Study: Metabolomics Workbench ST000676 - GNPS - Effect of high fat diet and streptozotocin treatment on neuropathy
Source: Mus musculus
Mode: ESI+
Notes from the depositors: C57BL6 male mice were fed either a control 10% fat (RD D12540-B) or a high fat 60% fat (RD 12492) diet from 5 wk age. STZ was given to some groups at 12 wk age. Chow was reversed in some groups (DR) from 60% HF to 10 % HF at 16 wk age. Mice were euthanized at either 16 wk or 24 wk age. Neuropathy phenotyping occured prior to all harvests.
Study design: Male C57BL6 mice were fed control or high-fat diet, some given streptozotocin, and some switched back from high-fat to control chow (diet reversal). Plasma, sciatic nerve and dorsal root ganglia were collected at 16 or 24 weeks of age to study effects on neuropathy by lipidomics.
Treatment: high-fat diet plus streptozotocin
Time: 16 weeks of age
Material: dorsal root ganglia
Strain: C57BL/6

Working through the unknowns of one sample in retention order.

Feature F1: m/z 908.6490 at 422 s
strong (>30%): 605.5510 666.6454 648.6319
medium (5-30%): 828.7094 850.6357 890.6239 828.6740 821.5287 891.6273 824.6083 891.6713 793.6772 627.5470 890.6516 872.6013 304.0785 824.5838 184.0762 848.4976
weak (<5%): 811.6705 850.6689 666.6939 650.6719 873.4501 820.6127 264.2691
Tentatively the lipid SHexCer 42:1;O3 (C48H93NO12S, [M+H]+).

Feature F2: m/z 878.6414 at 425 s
strong (>30%): 820.6257 780.6691 [C47H90NO7+]
medium (5-30%): 798.6807 [C47H92NO8+] 184.0727 [C9H12O4+•] 747.6009 747.6320 [C43H87O9+] 659.5964 618.6316 264.2645 618.6041 746.5760 760.5855
weak (<5%): 796.5807 746.6278 534.5334 693.5773 820.5617 600.6161 747.6650
The ion is C47H92NO11S+. Likely class: Sphingolipids. A better scan would help confirm this.

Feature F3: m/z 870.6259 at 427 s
strong (>30%): 685.6141 [C45H81O4+] 870.6235 [precursor]
medium (5-30%): 812.6162 [C46H87NO8P+]
weak (<5%): 729.5889
Tentatively the lipid PS 42:3 (C48H88NO10P, [M+H]+).

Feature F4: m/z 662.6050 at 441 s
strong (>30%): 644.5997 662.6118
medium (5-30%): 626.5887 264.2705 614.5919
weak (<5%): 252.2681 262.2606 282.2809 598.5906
Likely inorganic or metal-containing ion.

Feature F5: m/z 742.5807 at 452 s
strong (>30%): 742.5794
medium (5-30%): 339.2905 353.3058 601.5564 404.2938 390.2777
weak (<5%): 365.3063 627.5401 724.5804 378.2772 462.2996 367.3235 337.2770 476.3158 406.3163 379.3206 306.3205 319.3003 305.2861
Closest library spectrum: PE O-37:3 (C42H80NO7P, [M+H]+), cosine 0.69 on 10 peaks; too weak to name it. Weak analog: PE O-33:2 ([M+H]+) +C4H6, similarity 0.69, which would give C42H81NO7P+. Formula candidates: C49H76NO4+, score 0.15; C42H81NO7P+, score 0.11. Precursor loses C2H8NO4P to 601.5564.

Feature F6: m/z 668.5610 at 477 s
strong (>30%): 385.2748 [C25H37O3+] 668.5559 [precursor] 650.6404
medium (5-30%): 651.5498 632.6562
weak (<5%): 649.6466 293.2224 648.6227 632.6179 651.5846 266.2842
Best ion formula, uncertain: C43H74NO4+.

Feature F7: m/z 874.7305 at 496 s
strong (>30%): 689.6487 [C48H83NO+•] 816.7065
medium (5-30%): 184.0727 [C5H15NO4P+]
weak (<5%): 815.7052
Likely formula C50H100NO8P ([M+H]+, ion C50H101NO8P+).

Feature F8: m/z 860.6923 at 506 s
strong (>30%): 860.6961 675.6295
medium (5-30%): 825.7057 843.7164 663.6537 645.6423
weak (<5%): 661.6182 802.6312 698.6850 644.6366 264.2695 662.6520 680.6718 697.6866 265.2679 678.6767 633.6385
Tentatively the lipid HexCer 44:2;O2 (C50H95NO8, [M+Na]+). Another ion of the same compound would help confirm this.

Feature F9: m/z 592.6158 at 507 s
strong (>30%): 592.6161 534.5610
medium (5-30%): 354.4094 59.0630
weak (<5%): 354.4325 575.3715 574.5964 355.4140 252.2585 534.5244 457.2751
Likely inorganic or metal-containing ion. A better scan would help confirm this.

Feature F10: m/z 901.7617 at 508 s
strong (>30%): 652.6632 814.7131 [C51H94N2O5+•] 716.6632 634.6517 [C42H84NO2+]
medium (5-30%): 843.7180 [C52H95N2O6+] 843.6568 894.7011 843.7553 [C53H99N2O5+] 795.6969 [C51H91N2O4+] 844.6911 88.1122 [C5H14N+] 184.0719 796.6973 [C48H94NO7+] 795.7222 841.5840 715.6655 844.6595
weak (<5%): 354.4092 [C24H52N+] 628.4648 825.7054 [C52H93N2O5+] 605.6161 813.6794 794.6912 604.5581 824.6918 632.6409 841.6802 898.9575 602.4462 842.6912 898.8893 602.5342 841.6089
Best ion formula, uncertain: C55H101N2O7+. Another ion of the same compound would help confirm this.

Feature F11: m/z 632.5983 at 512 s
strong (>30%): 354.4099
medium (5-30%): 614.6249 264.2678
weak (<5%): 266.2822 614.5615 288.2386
Formula candidates: C41H78NO3+, score 0.64. If right, neutral C41H77NO3, [M+H]+. Under C41H78NO3+: fragments: 354.4099 C24H52N+, 264.2678 C18H34N+.

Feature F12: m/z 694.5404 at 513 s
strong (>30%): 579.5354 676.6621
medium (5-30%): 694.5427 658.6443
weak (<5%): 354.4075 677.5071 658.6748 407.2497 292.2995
The ion is C37H77NO8P+.

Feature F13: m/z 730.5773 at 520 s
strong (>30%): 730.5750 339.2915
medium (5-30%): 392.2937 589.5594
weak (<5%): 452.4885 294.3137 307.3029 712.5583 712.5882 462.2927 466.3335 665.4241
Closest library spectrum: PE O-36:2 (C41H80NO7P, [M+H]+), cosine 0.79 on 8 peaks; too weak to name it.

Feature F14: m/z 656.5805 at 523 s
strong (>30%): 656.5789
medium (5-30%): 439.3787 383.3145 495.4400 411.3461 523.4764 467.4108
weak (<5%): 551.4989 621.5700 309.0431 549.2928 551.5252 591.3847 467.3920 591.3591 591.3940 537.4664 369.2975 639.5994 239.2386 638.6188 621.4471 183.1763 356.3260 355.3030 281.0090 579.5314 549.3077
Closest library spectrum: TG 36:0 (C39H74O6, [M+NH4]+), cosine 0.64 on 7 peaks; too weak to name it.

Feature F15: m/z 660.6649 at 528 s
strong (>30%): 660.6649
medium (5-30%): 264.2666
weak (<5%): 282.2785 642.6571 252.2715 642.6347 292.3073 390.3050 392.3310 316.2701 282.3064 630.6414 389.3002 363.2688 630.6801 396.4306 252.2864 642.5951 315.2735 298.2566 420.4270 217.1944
The ion is C44H86NO2+. A better scan would help confirm this.

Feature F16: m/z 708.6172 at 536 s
strong (>30%): 409.3326 [C25H45O4+] 603.5373 708.6147 [precursor] 411.3470 [C25H47O4+]
medium (5-30%): 407.3174 [C25H43O4+] 59.0627 575.5062 435.3478 [C27H47O4+] 632.6345
weak (<5%): 691.5886 [C43H79O6+] 650.6444 265.2528 263.2390 437.3593 264.2719 706.4419
The ion is C43H82NO6+. A better scan would help confirm this.
